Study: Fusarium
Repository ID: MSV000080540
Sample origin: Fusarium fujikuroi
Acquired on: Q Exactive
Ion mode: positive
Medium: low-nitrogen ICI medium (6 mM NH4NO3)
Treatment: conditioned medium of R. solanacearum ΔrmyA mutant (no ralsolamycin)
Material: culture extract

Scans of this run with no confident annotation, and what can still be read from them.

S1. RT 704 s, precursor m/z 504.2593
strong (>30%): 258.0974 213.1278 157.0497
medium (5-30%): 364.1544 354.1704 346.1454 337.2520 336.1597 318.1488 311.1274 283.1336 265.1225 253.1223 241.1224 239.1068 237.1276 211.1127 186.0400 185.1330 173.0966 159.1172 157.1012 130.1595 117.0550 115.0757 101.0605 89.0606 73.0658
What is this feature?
Tentative composition C27H38NO8+. Another ion of the same compound would help confirm this.
Annotated peaks: 364.1544 = C19H24O7+•; 354.1704 = C21H24NO4+; 283.1336 = C18H19O3+; 265.1225 = C18H17O2+; 258.0974 = C11H16NO6+; 253.1223 = C17H17O2+; 241.1224 = C16H17O2+; 239.1068 = C16H15O2+; 237.1276 = C17H17O+; 213.1278 = C15H17O+; 211.1127 = C15H15O+; 186.0400 = C7H8NO5+; 185.1330 = C14H17+; 173.0966 = C12H13O+; 159.1172 = C12H15+; 157.1012 = C12H13+; 157.0497 = C7H9O4+; 130.1595 = C8H20N+; 117.0550 = C5H9O3+; 115.0757 = C6H11O2+; 101.0605 = C5H9O2+; 73.0658 = C4H9O+

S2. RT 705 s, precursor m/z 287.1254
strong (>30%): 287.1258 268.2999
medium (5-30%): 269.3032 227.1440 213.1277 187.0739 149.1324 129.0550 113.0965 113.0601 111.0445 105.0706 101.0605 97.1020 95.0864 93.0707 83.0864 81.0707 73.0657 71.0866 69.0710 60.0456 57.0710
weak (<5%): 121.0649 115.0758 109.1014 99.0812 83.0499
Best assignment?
Tentative composition C15H20NaO4+.

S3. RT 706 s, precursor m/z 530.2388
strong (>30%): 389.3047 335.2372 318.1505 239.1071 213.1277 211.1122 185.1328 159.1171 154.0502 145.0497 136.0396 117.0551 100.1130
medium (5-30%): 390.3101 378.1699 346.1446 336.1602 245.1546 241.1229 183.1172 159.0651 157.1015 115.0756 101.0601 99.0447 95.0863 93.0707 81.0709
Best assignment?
Small ions: 159.1171 C12H15+, 157.1015 C12H13+, 154.0502 C7H8NO3+, 117.0551 C5H9O3+, 115.0756 C6H11O2+, 101.0601 C5H9O2+, 100.1130 C6H14N+, 99.0447 C5H7O2+, 95.0863 C7H11+, 93.0707 C7H9+, 81.0709 C6H9+. No formula scored well. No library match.

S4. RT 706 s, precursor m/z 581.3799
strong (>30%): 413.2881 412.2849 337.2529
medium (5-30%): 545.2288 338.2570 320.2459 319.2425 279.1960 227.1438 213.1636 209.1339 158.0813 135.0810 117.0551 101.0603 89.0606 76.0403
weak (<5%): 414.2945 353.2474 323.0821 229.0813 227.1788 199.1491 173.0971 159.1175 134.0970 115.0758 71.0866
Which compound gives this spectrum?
Tentative composition C31H53N2O8+. Another ion of the same compound would help confirm this.
Annotated peaks: 412.2849 = C23H40O6+•; 319.2425 = C24H31+; 279.1960 = C17H27O3+; 227.1438 = C16H19O+; 213.1636 = C16H21+; 209.1339 = C16H17+; 199.1491 = C15H19+; 173.0971 = C12H13O+; 159.1175 = C12H15+; 158.0813 = C7H12NO3+; 135.0810 = C9H11O+; 134.0970 = C9H12N+; 117.0551 = C5H9O3+; 115.0758 = C6H11O2+; 101.0603 = C5H9O2+; 76.0403 = C2H6NO2+; 71.0866 = C5H11+

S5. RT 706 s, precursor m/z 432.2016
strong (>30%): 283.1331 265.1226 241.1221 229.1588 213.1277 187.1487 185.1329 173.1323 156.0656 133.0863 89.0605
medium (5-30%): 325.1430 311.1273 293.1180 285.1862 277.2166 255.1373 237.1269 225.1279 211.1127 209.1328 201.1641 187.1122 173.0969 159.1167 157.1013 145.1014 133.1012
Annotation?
Tentative composition C23H30NO7+.
Annotated peaks: 285.1862 = C19H25O2+; 283.1331 = C18H19O3+; 265.1226 = C18H17O2+; 229.1588 = C16H21O+; 225.1279 = C16H17O+; 213.1277 = C15H17O+; 211.1127 = C15H15O+; 209.1328 = C16H17+; 201.1641 = C15H21+; 187.1487 = C14H19+; 187.1122 = C13H15O+; 185.1329 = C14H17+; 173.1323 = C13H17+; 173.0969 = C12H13O+; 159.1167 = C12H15+; 157.1013 = C12H13+; 156.0656 = C7H10NO3+; 145.1014 = C11H13+; 133.1012 = C10H13+; 133.0863 = C6H13O3+; 89.0605 = C4H9O2+

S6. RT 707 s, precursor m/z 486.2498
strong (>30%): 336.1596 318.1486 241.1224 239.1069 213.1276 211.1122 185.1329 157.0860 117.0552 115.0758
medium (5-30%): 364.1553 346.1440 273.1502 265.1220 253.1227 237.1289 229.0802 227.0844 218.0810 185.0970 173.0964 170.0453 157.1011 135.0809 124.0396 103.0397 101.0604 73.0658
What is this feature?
C27H36NO7+; most likely C27H35NO7 as [M+H]+. No structure assigned. A better scan would help confirm this.
Annotated peaks: 336.1596 = C21H22NO3+; 318.1486 = C18H22O5+•; 273.1502 = C17H21O3+; 253.1227 = C17H17O2+; 241.1224 = C16H17O2+; 239.1069 = C16H15O2+; 237.1289 = C17H17O+; 218.0810 = C12H12NO3+; 213.1276 = C15H17O+; 211.1122 = C15H15O+; 185.1329 = C14H17+; 185.0970 = C13H13O+; 173.0964 = C12H13O+; 170.0453 = C7H8NO4+; 157.1011 = C12H13+; 157.0860 = C8H13O3+; 135.0809 = C9H11O+; 124.0396 = C6H6NO2+; 117.0552 = C5H9O3+; 115.0758 = C6H11O2+; 103.0397 = C4H7O3+; 101.0604 = C5H9O2+; 73.0658 = C4H9O+

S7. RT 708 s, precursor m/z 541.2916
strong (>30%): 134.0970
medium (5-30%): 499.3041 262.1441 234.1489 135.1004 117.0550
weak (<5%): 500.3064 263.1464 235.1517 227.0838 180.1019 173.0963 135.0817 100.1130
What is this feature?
Small ions: 134.0970 C9H12N+, 117.0550 C5H9O3+. No formula scored well. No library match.

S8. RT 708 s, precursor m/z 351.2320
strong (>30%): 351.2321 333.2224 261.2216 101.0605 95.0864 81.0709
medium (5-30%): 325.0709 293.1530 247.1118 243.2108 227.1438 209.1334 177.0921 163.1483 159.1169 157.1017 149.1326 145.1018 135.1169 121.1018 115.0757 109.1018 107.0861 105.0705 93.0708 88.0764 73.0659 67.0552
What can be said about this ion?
Tentative composition C24H31O2+. Possibly formed in the source.
Annotated peaks: 351.2321 = C24H31O2+ (precursor); 333.2224 = C24H29O+ loss of H2O; 243.2108 = C18H27+; 227.1438 = C16H19O+; 209.1334 = C16H17+; 177.0921 = C11H13O2+; 163.1483 = C12H19+; 159.1169 = C12H15+; 157.1017 = C12H13+; 149.1326 = C11H17+; 145.1018 = C11H13+; 135.1169 = C10H15+; 121.1018 = C9H13+; 115.0757 = C6H11O2+; 109.1018 = C8H13+; 107.0861 = C8H11+; 105.0705 = C8H9+; 101.0605 = C5H9O2+; 95.0864 = C7H11+; 93.0708 = C7H9+; 81.0709 = C6H9+; 73.0659 = C4H9O+; 67.0552 = C5H7+

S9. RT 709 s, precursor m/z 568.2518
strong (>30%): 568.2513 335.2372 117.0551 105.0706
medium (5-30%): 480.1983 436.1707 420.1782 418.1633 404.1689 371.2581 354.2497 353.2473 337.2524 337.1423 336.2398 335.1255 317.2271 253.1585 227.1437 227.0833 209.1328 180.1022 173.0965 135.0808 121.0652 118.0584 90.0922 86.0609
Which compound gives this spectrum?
Small ions: 135.0808 C9H11O+, 121.0652 C8H9O+, 117.0551 C5H9O3+, 105.0706 C8H9+, 90.0922 C4H12NO+, 86.0609 C4H8NO+. Ranked ion formulas (unconfirmed): C29H39NNaO9+ (96% of fragment height). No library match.

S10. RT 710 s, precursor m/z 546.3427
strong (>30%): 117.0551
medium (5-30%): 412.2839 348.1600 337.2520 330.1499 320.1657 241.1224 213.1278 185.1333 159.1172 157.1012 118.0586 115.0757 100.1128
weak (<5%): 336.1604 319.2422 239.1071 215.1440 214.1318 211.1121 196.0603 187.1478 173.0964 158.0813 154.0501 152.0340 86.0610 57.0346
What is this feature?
C31H48NO7+; most likely C31H49NO8 as [M+H-H2O]+. No structure assigned. A better scan would help confirm this.
Annotated peaks: 319.2422 = C24H31+; 241.1224 = C16H17O2+; 239.1071 = C16H15O2+; 213.1278 = C15H17O+; 185.1333 = C14H17+; 173.0964 = C12H13O+; 159.1172 = C12H15+; 157.1012 = C12H13+; 154.0501 = C7H8NO3+; 117.0551 = C5H9O3+; 115.0757 = C6H11O2+; 100.1128 = C6H14N+

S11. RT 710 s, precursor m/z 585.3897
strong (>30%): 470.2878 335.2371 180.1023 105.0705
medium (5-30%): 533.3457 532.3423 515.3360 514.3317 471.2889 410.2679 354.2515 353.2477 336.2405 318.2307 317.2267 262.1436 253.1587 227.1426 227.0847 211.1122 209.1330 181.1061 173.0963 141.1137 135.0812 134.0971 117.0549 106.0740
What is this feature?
Tentative composition C34H53N2O6+.
Annotated peaks: 532.3423 = C34H46NO4+ loss of 2 H2O + NH3; 514.3317 = C34H44NO3+ loss of H9NO3; 353.2477 = C24H33O2+; 335.2371 = C24H31O+; 317.2267 = C24H29+; 253.1587 = C18H21O+; 211.1122 = C15H15O+; 209.1330 = C16H17+; 180.1023 = C10H14NO2+; 173.0963 = C12H13O+; 135.0812 = C9H11O+; 134.0971 = C9H12N+; 117.0549 = C5H9O3+; 105.0705 = C8H9+

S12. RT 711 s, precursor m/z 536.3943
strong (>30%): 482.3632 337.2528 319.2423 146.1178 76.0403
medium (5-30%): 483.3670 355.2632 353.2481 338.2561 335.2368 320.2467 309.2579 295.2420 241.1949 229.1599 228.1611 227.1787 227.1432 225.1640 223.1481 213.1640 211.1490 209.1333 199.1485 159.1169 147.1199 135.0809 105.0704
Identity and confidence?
Ion formula C31H54NO6+; adduct and structure open. Likely class: Steroids and steroid derivatives.
Annotated peaks: 482.3632 = C31H48NO3+ loss of 3 H2O; 241.1949 = C18H25+; 229.1599 = C16H21O+; 228.1611 = C12H22NO3+; 227.1432 = C16H19O+; 225.1640 = C17H21+; 223.1481 = C17H19+; 213.1640 = C16H21+; 211.1490 = C16H19+; 209.1333 = C16H17+; 199.1485 = C15H19+; 159.1169 = C12H15+; 146.1178 = C7H16NO2+; 135.0809 = C9H11O+; 105.0704 = C8H9+; 76.0403 = C2H6NO2+

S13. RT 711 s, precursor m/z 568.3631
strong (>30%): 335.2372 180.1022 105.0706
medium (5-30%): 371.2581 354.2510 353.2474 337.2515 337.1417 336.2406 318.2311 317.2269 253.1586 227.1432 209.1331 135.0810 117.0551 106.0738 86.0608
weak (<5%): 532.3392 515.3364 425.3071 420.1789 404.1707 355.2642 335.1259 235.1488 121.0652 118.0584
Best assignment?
Small ions: 135.0810 C9H11O+, 117.0551 C5H9O3+, 105.0706 C8H9+, 86.0608 C4H8NO+. No formula scored well. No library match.

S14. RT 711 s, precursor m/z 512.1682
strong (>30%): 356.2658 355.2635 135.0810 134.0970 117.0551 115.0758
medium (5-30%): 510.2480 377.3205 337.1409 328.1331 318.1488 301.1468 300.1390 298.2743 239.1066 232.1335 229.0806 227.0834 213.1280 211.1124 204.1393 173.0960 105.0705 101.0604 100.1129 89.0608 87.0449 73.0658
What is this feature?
C25H31KNO8+; most likely C25H31NO8 as [M+K]+. No structure assigned. Another ion of the same compound would help confirm this.
Annotated peaks: 337.1409 = C16H26KO5+; 239.1066 = C16H15O2+; 232.1335 = C14H18NO2+; 227.0834 = C13H16KO+; 213.1280 = C15H17O+; 211.1124 = C15H15O+; 204.1393 = C13H18NO+; 173.0960 = C12H13O+; 135.0810 = C9H11O+; 134.0970 = C9H12N+; 117.0551 = C5H9O3+; 115.0758 = C6H11O2+; 105.0705 = C8H9+; 101.0604 = C5H9O2+; 100.1129 = C6H14N+; 89.0608 = C4H9O2+; 87.0449 = C4H7O2+; 73.0658 = C4H9O+

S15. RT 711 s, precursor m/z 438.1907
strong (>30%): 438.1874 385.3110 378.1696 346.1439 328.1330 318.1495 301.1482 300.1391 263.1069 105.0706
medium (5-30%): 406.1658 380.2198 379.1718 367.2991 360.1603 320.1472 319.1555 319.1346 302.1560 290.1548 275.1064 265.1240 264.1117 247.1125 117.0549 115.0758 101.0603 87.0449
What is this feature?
C25H28NO6+; most likely C25H27NO6 as [M+H]+. No structure assigned.
Annotated peaks: 406.1658 = C24H24NO5+ loss of CH4O; 360.1603 = C23H22NO3+ loss of C2H6O3; 346.1439 = C22H20NO3+ loss of C3H8O3; 328.1330 = C22H18NO2+; 319.1346 = C21H19O3+; 318.1495 = C21H20NO2+; 302.1560 = C21H20NO+; 301.1482 = C21H19NO+•; 300.1391 = C21H18NO+; 290.1548 = C20H20NO+; 265.1240 = C18H17O2+; 263.1069 = C18H15O2+; 247.1125 = C18H15O+; 117.0549 = C5H9O3+; 115.0758 = C6H11O2+; 105.0706 = C8H9+; 101.0603 = C5H9O2+; 87.0449 = C4H7O2+

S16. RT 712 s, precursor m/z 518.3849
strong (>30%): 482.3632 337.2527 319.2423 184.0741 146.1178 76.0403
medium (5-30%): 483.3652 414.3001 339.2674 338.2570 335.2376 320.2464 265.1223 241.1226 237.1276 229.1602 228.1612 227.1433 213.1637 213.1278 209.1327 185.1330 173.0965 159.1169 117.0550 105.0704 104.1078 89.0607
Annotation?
Small ions: 159.1169 C12H15+, 117.0550 C5H9O3+, 105.0704 C8H9+, 104.1078 C5H14NO+, 89.0607 C4H9O2+, 76.0403 C2H6NO2+. Possible markers: 104.1078 (choline). No formula scored well. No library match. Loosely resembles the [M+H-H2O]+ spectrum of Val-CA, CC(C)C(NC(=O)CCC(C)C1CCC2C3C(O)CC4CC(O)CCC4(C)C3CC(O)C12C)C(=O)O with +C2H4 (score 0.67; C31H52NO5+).

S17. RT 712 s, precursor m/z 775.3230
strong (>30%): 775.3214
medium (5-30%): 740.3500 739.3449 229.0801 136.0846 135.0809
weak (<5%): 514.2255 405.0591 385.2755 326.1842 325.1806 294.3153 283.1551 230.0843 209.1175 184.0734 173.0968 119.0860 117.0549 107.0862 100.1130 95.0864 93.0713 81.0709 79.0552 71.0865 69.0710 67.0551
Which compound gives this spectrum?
Small ions: 135.0809 C9H11O+, 117.0549 C5H9O3+, 107.0862 C8H11+, 100.1130 C6H14N+, 95.0864 C7H11+, 79.0552 C6H7+, 67.0551 C5H7+. No formula scored well. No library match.

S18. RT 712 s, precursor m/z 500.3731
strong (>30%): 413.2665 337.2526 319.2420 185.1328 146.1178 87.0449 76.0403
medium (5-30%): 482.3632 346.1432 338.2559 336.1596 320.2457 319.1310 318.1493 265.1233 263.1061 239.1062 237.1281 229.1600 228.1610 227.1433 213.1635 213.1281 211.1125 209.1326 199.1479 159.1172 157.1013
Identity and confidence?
[M+H-2H2O]+ of C31H53NO6; a weak lead is CCCCCC(NC(=O)CCC(C)C1CCC2C3C(O)CC4CC(O)CCC4(C)C3CC(O)C12C)C(=O)O or something close to it.
Annotated peaks: 482.3632 = C31H48NO3+ loss of H2O; 337.2526 = C24H33O+; 265.1233 = C18H17O2+; 237.1281 = C17H17O+; 229.1600 = C16H21O+; 228.1610 = C12H22NO3+; 227.1433 = C16H19O+; 213.1281 = C15H17O+; 211.1125 = C15H15O+; 209.1326 = C16H17+; 199.1479 = C15H19+; 185.1328 = C14H17+; 159.1172 = C12H15+; 157.1013 = C12H13+; 146.1178 = C7H16NO2+; 87.0449 = C4H7O2+; 76.0403 = C2H6NO2+

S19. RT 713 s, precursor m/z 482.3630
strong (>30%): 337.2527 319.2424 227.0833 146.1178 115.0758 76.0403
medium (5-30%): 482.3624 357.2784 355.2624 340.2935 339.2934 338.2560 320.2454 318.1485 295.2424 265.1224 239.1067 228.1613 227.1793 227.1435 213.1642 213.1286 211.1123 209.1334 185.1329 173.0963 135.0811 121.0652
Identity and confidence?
Tentative composition C31H48NO3+. Another ion of the same compound would help confirm this.
Annotated peaks: 482.3624 = C31H48NO3+ (precursor); 339.2934 = C24H37N+•; 337.2527 = C24H33O+; 319.2424 = C24H31+; 295.2424 = C22H31+; 265.1224 = C18H17O2+; 239.1067 = C16H15O2+; 227.1793 = C17H23+; 227.1435 = C16H19O+; 213.1642 = C16H21+; 213.1286 = C15H17O+; 211.1123 = C15H15O+; 209.1334 = C16H17+; 185.1329 = C14H17+; 173.0963 = C12H13O+; 146.1178 = C7H16NO2+; 135.0811 = C9H11O+; 121.0652 = C8H9O+; 115.0758 = C6H11O2+; 76.0403 = C2H6NO2+
